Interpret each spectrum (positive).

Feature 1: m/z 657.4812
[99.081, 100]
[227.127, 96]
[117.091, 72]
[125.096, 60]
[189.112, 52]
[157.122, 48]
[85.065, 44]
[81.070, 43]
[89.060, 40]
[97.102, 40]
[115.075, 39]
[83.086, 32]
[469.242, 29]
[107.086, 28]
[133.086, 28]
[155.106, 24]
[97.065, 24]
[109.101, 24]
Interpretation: Small ions: 115.075 C6H11O2+, 109.101 C8H13+, 107.086 C8H11+, 99.081 C6H11O+, 97.102 C7H13+, 97.065 C6H9O+, 89.060 C4H9O2+, 85.065 C5H9O+, 83.086 C6H11+, 81.070 C6H9+. Often a marker: 89.060 (polyethylene glycol unit); isomers are possible. Retention time: 297 s.

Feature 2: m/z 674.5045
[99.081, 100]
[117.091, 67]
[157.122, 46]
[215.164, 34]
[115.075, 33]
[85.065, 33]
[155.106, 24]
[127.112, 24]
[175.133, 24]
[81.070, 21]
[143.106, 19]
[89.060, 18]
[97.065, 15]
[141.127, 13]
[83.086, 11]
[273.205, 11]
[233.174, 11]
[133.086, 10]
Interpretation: [M+NH4]+ of C33H68O12; probably PPG (11), CC(O)COC(C)COC(C)COC(C)COC(C)COC(C)COC(C)COC(C)COC(C)COC(C)COC(C)CO or a near isomer. Likely class: Organooxygen compounds. A better scan would help confirm this. Confidence 0.71. Retention time: 293 s.
Peak assignments: 273.205: C15H29O4+; 233.174: C12H25O4+; 215.164: C12H23O3+; 175.133: C9H19O3+; 157.122: C9H17O2+; 155.106: C9H15O2+; 143.106: C8H15O2+; 141.127: C9H17O+; 127.112: C8H15O+; 117.091: C6H13O2+; 115.075: C6H11O2+; 99.081: C6H11O+; 97.065: C6H9O+; 89.060: C4H9O2+; 85.065: C5H9O+; 83.086: C6H11+; 81.070: C6H9+
Ranked candidates for C33H68O12 [M+NH4]+: PPG (11), CC(O)COC(C)COC(C)COC(C)COC(C)COC(C)COC(C)COC(C)COC(C)COC(C)COC(C)CO (0.37); not listed (0.63)

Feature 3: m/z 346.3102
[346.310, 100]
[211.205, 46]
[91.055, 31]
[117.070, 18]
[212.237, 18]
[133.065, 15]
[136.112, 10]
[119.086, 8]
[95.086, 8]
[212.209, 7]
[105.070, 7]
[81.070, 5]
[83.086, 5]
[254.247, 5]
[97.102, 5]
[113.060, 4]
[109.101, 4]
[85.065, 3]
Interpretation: Tentative composition C23H40NO+. Confidence 0.89. Retention time: 305 s.
Peak assignments: 346.310: C23H40NO+ precursor; 254.247: C16H32NO+; 212.237: C14H30N+; 211.205: C14H27O+; 136.112: C9H14N+; 133.065: C9H9O+; 119.086: C9H11+; 117.070: C9H9+; 109.101: C8H13+; 105.070: C8H9+; 97.102: C7H13+; 95.086: C7H11+; 91.055: C7H7+; 85.065: C5H9O+; 83.086: C6H11+; 81.070: C6H9+
Ranked candidates for C23H40NO [M]+: CCCCCCCCCCCC(=O)CC[N+](C)(C)Cc1ccccc1 (in silico) (0.13); not listed (0.87)

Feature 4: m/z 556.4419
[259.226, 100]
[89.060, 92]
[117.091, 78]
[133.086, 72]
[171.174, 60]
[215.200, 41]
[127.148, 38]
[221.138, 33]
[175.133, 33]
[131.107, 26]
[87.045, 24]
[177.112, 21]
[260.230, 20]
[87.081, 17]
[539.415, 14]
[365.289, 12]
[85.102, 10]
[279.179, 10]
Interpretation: [M+NH4]+ of C28H58O9; a weak lead is Octaethylene glycol monododecyl ether, CCCCCCCCCCCCOCCOCCOCCOCCOCCOCCOCCOCCO or something close to it. Likely class: Organooxygen compounds. Confidence 0.50. Retention time: 317 s.
Peak assignments: 539.415: C28H59O9+; 365.289: C19H41O6+; 279.179: C13H27O6+; 259.226: C15H31O3+; 221.138: C10H21O5+; 215.200: C13H27O2+; 177.112: C8H17O4+; 175.133: C9H19O3+; 171.174: C11H23O+; 131.107: C7H15O2+; 127.148: C9H19+; 117.091: C6H13O2+; 89.060: C4H9O2+; 87.081: C5H11O+; 87.045: C4H7O2+; 85.102: C6H13+

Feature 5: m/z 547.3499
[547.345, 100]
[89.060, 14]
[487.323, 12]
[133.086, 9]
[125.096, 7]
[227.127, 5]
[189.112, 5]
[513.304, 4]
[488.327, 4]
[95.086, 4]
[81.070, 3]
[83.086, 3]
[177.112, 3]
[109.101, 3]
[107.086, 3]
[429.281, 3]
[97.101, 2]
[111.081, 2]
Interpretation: Small ions: 111.081 C7H11O+, 109.101 C8H13+, 107.086 C8H11+, 97.101 C7H13+, 95.086 C7H11+, 89.060 C4H9O2+, 83.086 C6H11+, 81.070 C6H9+. Often a marker: 89.060 (polyethylene glycol unit); isomers are possible. Retention time: 288 s.

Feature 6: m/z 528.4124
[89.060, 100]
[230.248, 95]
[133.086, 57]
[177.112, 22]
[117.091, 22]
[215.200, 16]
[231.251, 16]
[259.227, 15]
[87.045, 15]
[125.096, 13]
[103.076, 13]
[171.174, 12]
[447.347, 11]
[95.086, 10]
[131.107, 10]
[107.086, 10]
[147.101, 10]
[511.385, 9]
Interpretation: Tentative composition C26H58NO9+. A better scan would help confirm this. Confidence 0.60. Retention time: 302 s.
Peak assignments: 511.385: C26H55O9+; 259.227: C15H31O3+; 230.248: C14H32NO+; 215.200: C13H27O2+; 177.112: C8H17O4+; 171.174: C11H23O+; 147.101: C7H15O3+; 131.107: C7H15O2+; 125.096: C8H13O+; 117.091: C6H13O2+; 107.086: C8H11+; 103.076: C5H11O2+; 95.086: C7H11+; 89.060: C4H9O2+; 87.045: C4H7O2+

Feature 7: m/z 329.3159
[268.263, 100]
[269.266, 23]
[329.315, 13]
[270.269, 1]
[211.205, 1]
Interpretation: [M+H]+ of C19H40N2O2; a weak lead is N,N-dimethyl-3-(tetradecanoylamino)propan-1-amine oxide, CCCCCCCCCCCCCC(=O)NCCC[N+](C)(C)[O-] or something close to it. Confidence 0.52. Retention time: 299 s.
Peak assignments: 329.315: C19H41N2O2+ precursor; 268.263: C17H34NO+
Ranked candidates for C19H40N2O2 [M+H]+: N,N-dimethyl-3-(tetradecanoylamino)propan-1-amine oxide, CCCCCCCCCCCCCC(=O)NCCC[N+](C)(C)[O-] (0.48); not listed (0.52)

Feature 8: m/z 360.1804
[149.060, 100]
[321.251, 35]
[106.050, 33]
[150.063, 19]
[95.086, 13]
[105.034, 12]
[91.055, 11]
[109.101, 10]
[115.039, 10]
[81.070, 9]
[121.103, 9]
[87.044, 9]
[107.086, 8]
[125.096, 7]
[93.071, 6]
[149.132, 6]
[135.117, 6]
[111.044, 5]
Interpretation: Tentative composition C20H26NO5+. A better scan would help confirm this. Confidence 0.76. Retention time: 304 s.
Peak assignments: 149.132: C11H17+; 149.060: C9H9O2+; 135.117: C10H15+; 125.096: C8H13O+; 115.039: C5H7O3+; 111.044: C6H7O2+; 109.101: C8H13+; 107.086: C8H11+; 105.034: C7H5O+; 95.086: C7H11+; 91.055: C7H7+; 87.044: C4H7O2+; 81.070: C6H9+

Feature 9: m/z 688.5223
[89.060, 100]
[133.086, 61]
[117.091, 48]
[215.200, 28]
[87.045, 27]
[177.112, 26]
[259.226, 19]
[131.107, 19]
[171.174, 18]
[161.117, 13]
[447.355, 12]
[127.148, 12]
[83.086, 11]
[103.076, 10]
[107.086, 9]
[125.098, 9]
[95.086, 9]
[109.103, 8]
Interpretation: Tentative composition C34H74NO12+. The call may need more than this one scan. Confidence 0.51. Retention time: 315 s.
Peak assignments: 259.226: C15H31O3+; 215.200: C13H27O2+; 177.112: C8H17O4+; 171.174: C11H23O+; 161.117: C8H17O3+; 131.107: C7H15O2+; 127.148: C9H19+; 117.091: C6H13O2+; 107.086: C8H11+; 103.076: C5H11O2+; 95.086: C7H11+; 89.060: C4H9O2+; 87.045: C4H7O2+; 83.086: C6H11+
Ranked candidates for C34H70O12 [M+NH4]+: CCCCCCCCCCCCOCCOCCOCCOCCOCCOCCOCCOCCOCCOCCOCCO (0.22); not listed (0.78)

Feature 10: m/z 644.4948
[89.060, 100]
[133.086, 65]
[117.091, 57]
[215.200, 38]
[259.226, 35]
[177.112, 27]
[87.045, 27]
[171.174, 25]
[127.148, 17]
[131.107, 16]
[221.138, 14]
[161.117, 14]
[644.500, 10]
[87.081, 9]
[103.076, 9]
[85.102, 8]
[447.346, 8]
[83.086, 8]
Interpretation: [M+NH4]+ of C32H66O11; a weak lead is CCCCCCCCCCCCOCCOCCOCCOCCOCCOCCOCCOCCOCCOCCO or something close to it. Confidence 0.65. Retention time: 316 s.
Peak assignments: 644.500: C32H70NO11+ precursor; 259.226: C15H31O3+; 221.138: C10H21O5+; 215.200: C13H27O2+; 177.112: C8H17O4+; 171.174: C11H23O+; 161.117: C8H17O3+; 131.107: C7H15O2+; 127.148: C9H19+; 117.091: C6H13O2+; 103.076: C5H11O2+; 89.060: C4H9O2+; 87.081: C5H11O+; 87.045: C4H7O2+; 85.102: C6H13+; 83.086: C6H11+
Ranked candidates for C32H66O11 [M+NH4]+: CCCCCCCCCCCCOCCOCCOCCOCCOCCOCCOCCOCCOCCOCCO (0.65); not listed (0.35)

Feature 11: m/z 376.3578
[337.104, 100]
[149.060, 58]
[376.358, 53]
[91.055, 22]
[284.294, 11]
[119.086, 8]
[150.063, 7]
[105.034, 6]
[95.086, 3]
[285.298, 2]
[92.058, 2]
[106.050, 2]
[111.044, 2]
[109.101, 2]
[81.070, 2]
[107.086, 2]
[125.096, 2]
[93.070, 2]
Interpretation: Tentative composition C25H46NO+. A better scan would help confirm this. Much of the strong signal is not assigned to this ion. Retention time: 302 s.

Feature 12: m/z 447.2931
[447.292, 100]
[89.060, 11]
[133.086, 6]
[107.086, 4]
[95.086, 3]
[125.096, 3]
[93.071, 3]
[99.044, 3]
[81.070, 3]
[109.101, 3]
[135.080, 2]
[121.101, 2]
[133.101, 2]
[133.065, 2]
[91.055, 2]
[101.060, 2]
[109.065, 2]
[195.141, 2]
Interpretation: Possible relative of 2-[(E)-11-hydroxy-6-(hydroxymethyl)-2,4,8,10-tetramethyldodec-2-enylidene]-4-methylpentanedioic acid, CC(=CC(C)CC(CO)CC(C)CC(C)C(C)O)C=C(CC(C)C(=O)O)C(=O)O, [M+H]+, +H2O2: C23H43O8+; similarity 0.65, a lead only. Tentative formulas, best first: C23H43O8+ 0.19; C21H44NaO8+ 0.10. Small ions: 121.101 C9H13+, 109.101 C8H13+, 109.065 C7H9O+, 107.086 C8H11+, 101.060 C5H9O2+, 99.044 C5H7O2+, 95.086 C7H11+, 93.071 C7H9+, 89.060 C4H9O2+, 81.070 C6H9+. Often a marker: 89.060 (polyethylene glycol unit); isomers are possible. Retention time: 285 s.

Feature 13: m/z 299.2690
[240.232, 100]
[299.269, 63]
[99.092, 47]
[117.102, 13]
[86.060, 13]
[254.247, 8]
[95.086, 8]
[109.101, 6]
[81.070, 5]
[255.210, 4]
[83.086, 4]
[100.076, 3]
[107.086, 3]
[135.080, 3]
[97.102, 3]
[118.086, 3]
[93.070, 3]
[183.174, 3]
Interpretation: C17H35N2O2+; most likely C17H34N2O2 as [M+H]+. No structure assigned. A better scan would help confirm this. Confidence 0.83. Retention time: 292 s.
Peak assignments: 299.269: C17H35N2O2+ precursor; 254.247: C16H32NO+; 240.232: C15H30NO+; 117.102: C5H13N2O+; 109.101: C8H13+; 99.092: C5H11N2+; 95.086: C7H11+; 86.060: C4H8NO+; 83.086: C6H11+; 81.070: C6H9+

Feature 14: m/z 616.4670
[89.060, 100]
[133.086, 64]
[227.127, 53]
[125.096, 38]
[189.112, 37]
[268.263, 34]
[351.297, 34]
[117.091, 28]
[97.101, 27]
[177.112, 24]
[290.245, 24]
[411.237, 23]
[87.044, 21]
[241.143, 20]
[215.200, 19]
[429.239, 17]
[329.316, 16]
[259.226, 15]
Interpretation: Small ions: 117.091 C6H13O2+, 97.101 C7H13+, 89.060 C4H9O2+, 87.044 C4H7O2+. Often a marker: 89.060 (polyethylene glycol unit); isomers are possible. Retention time: 300 s.

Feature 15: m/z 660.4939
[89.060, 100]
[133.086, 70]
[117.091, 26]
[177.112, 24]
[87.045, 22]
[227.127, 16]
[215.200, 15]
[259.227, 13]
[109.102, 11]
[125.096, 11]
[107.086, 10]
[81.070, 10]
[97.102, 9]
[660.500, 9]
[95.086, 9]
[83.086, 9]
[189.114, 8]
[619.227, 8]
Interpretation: Small ions: 117.091 C6H13O2+, 109.102 C8H13+, 107.086 C8H11+, 97.102 C7H13+, 95.086 C7H11+, 89.060 C4H9O2+, 87.045 C4H7O2+, 83.086 C6H11+, 81.070 C6H9+. Often a marker: 89.060 (polyethylene glycol unit); isomers are possible. Retention time: 301 s.

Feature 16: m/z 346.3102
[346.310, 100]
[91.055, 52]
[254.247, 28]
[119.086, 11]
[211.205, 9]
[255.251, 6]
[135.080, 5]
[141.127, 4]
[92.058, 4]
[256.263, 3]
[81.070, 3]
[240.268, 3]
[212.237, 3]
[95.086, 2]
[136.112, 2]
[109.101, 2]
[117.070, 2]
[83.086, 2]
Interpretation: C23H40NO+; most likely C23H40NO as [M]+. No structure assigned. Likely class: Benzene and substituted derivatives. Confidence 0.83. Retention time: 299 s.
Peak assignments: 346.310: C23H40NO+ precursor; 256.263: C16H34NO+; 254.247: C16H32NO+; 240.268: C16H34N+; 212.237: C14H30N+; 211.205: C14H27O+; 141.127: C9H17O+; 136.112: C9H14N+; 135.080: C9H11O+; 119.086: C9H11+; 95.086: C7H11+; 91.055: C7H7+; 81.070: C6H9+
Ranked candidates for C23H40NO [M]+: CC(=O)CCCCCCCCCCCC[N+](C)(C)Cc1ccccc1 (0.25); not listed (0.75)

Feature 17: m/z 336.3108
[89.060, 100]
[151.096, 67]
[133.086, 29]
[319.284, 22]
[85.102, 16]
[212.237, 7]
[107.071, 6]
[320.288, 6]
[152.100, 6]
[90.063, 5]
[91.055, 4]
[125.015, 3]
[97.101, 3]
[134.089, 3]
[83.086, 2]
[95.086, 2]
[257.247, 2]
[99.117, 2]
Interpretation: [M+NH4]+ of C18H38O4; probably Triethylene Glycol Monododecyl Ether, CCCCCCCCCCCCOCCOCCOCCO or a near isomer. Likely class: Organooxygen compounds. Confidence 0.71. Retention time: 318 s.
Peak assignments: 319.284: C18H39O4+; 151.096: C6H15O4+; 107.071: C4H11O3+; 85.102: C6H13+
Ranked candidates for C18H38O4 [M+NH4]+: Triethylene Glycol Monododecyl Ether, CCCCCCCCCCCCOCCOCCOCCO (0.71); 2-[2-[2-(10-methylundecoxy)ethoxy]ethoxy]ethanol, CC(C)CCCCCCCCCOCCOCCOCCO (0.06); 2-[2-[2-(3-methylundecoxy)ethoxy]ethoxy]ethanol, CCCCCCCCC(C)CCOCCOCCOCCO (0.05); 2-[2-[2-(9-methylundecoxy)ethoxy]ethoxy]ethanol, CCC(C)CCCCCCCCOCCOCCOCCO (0.04); 2-[2-[2-(5-methylundecoxy)ethoxy]ethoxy]ethanol, CCCCCCC(C)CCCCOCCOCCOCCO (0.03); not listed (0.11)

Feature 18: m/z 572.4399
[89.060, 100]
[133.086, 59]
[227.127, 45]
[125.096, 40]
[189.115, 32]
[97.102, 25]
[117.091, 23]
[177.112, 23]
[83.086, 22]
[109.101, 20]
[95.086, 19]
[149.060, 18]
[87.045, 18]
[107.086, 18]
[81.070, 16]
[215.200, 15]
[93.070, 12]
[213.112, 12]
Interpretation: Small ions: 117.091 C6H13O2+, 109.101 C8H13+, 107.086 C8H11+, 97.102 C7H13+, 95.086 C7H11+, 93.070 C7H9+, 89.060 C4H9O2+, 87.045 C4H7O2+, 83.086 C6H11+, 81.070 C6H9+. Often a marker: 89.060 (polyethylene glycol unit); isomers are possible. Retention time: 303 s.

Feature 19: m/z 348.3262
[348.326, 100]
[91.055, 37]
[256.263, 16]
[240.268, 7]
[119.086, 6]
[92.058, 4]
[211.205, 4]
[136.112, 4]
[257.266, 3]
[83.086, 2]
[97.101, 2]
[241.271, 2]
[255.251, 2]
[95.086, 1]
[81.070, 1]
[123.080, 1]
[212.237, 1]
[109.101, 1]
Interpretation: C23H42NO+; most likely C23H42NO as [M]+. No structure assigned. Likely class: Benzene and substituted derivatives. Confidence 0.89. Retention time: 294 s.
Peak assignments: 348.326: C23H42NO+ precursor; 256.263: C16H34NO+; 240.268: C16H34N+; 211.205: C14H27O+; 136.112: C9H14N+; 119.086: C9H11+; 97.101: C7H13+; 95.086: C7H11+; 91.055: C7H7+; 83.086: C6H11+
Ranked candidates for C23H42NO [M]+: CCCCCCCCCCCCC(O)C[N+](C)(C)Cc1ccccc1 (in silico) (0.08); CC(O)CCCCCCCCCCCC[N+](C)(C)Cc1ccccc1 (in silico) (0.03); not listed (0.89)

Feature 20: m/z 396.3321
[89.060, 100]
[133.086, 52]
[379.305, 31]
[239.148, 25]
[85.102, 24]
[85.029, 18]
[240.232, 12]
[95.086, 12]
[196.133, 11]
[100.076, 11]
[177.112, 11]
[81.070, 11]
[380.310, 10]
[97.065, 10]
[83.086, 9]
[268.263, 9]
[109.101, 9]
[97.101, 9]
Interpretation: C20H46NO6+; most likely C20H42O6 as [M+NH4]+. No structure assigned. Likely class: Organooxygen compounds. A better scan would help confirm this. Confidence 0.89. Retention time: 316 s.
Peak assignments: 379.305: C20H43O6+; 268.263: C17H34NO+; 239.148: C10H23O6+; 196.133: C11H18NO2+; 177.112: C8H17O4+; 109.101: C8H13+; 97.101: C7H13+; 97.065: C6H9O+; 95.086: C7H11+; 89.060: C4H9O2+; 85.102: C6H13+; 85.029: C4H5O2+; 83.086: C6H11+; 81.070: C6H9+
Ranked candidates for C20H42O6 [M+NH4]+: 2-[2-[2-[2-(2-decoxyethoxy)ethoxy]ethoxy]ethoxy]ethanol, CCCCCCCCCCOCCOCCOCCOCCOCCO (0.36); CCCCCCC(C)CCOCCOCCOCCOCCOCCO (0.06); CCC(C)CCCCCCOCCOCCOCCOCCOCCO (0.05); CC(C)CCCC(C)CCOCCOCCOCCOCCOCCO (0.04); not listed (0.49)

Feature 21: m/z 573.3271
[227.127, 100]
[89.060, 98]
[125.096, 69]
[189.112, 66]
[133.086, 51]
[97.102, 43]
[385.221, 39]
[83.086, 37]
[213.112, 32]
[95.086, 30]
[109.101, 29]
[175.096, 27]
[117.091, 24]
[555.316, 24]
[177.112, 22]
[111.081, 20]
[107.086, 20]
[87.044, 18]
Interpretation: Tentative formulas, best first: C29H49O11+ 0.82; C30H45N4O7+ 0.17. If C29H49O11+: fragment formulas: 555.316 C29H47O10+, 385.221 C20H33O7+, 227.127 C12H19O4+, 213.112 C11H17O4+, 189.112 C9H17O4+, 177.112 C8H17O4+, 175.096 C8H15O4+, 125.096 C8H13O+, 117.091 C6H13O2+, 111.081 C7H11O+, 109.101 C8H13+, 107.086 C8H11+, 97.102 C7H13+, 95.086 C7H11+, 89.060 C4H9O2+, 87.044 C4H7O2+, 83.086 C6H11+. Losses from the precursor: H2O to 555.316. Retention time: 300 s.

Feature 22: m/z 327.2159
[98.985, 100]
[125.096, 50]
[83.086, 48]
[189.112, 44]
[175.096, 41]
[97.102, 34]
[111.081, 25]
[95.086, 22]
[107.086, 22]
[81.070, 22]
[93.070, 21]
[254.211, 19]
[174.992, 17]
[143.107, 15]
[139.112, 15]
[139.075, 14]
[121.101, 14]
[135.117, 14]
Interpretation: Tentative composition C18H31O5+. Confidence 0.82. Retention time: 284 s.
Peak assignments: 189.112: C9H17O4+; 175.096: C8H15O4+; 143.107: C8H15O2+; 139.112: C9H15O+; 139.075: C8H11O2+; 135.117: C10H15+; 125.096: C8H13O+; 121.101: C9H13+; 111.081: C7H11O+; 107.086: C8H11+; 97.102: C7H13+; 95.086: C7H11+; 93.070: C7H9+; 83.086: C6H11+; 81.070: C6H9+

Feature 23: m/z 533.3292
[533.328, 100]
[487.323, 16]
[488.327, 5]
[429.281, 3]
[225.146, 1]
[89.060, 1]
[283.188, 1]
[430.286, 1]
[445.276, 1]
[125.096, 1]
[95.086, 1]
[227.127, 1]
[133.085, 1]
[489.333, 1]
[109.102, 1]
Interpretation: Losses from the precursor: CH2O2 to 487.323. Small ions: 89.060 C4H9O2+. Retention time: 283 s.

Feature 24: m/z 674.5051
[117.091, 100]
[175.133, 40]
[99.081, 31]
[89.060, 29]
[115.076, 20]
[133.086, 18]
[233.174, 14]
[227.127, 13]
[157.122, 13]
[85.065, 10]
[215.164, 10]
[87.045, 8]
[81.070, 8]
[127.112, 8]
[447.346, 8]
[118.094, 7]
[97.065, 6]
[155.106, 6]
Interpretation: [M+NH4]+ of C33H68O12; best candidate, uncertain: PPG (11), CC(O)COC(C)COC(C)COC(C)COC(C)COC(C)COC(C)COC(C)COC(C)COC(C)COC(C)CO. Confidence 0.51. Retention time: 288 s.
Peak assignments: 233.174: C12H25O4+; 227.127: C12H19O4+; 215.164: C12H23O3+; 175.133: C9H19O3+; 157.122: C9H17O2+; 155.106: C9H15O2+; 127.112: C8H15O+; 117.091: C6H13O2+; 115.076: C6H11O2+; 99.081: C6H11O+; 97.065: C6H9O+; 89.060: C4H9O2+; 87.045: C4H7O2+; 85.065: C5H9O+; 81.070: C6H9+
Ranked candidates for C33H68O12 [M+NH4]+: PPG (11), CC(O)COC(C)COC(C)COC(C)COC(C)COC(C)COC(C)COC(C)COC(C)COC(C)COC(C)CO (0.51); not listed (0.49)

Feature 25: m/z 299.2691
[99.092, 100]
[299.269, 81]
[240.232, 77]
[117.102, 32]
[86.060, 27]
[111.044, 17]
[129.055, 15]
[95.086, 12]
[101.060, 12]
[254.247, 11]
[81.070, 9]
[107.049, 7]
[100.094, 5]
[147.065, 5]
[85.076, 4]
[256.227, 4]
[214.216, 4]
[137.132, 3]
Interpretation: Tentative composition C17H35N2O2+. A better scan would help confirm this. Confidence 0.74. Retention time: 286 s.
Peak assignments: 299.269: C17H35N2O2+ precursor; 256.227: C15H30NO2+; 254.247: C16H32NO+; 240.232: C15H30NO+; 117.102: C5H13N2O+; 111.044: C6H7O2+; 107.049: C7H7O+; 101.060: C5H9O2+; 99.092: C5H11N2+; 95.086: C7H11+; 86.060: C4H8NO+; 85.076: C4H9N2+; 81.070: C6H9+

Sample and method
Source given for the study: environmental samples
Acquired on: Q Exactive
Preparation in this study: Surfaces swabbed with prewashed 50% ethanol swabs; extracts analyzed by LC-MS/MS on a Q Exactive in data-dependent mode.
Material: surface swab
Extract: 50% ethanol swab
Setting: roommates apartment
Data set: MS Human Habitat Group 4
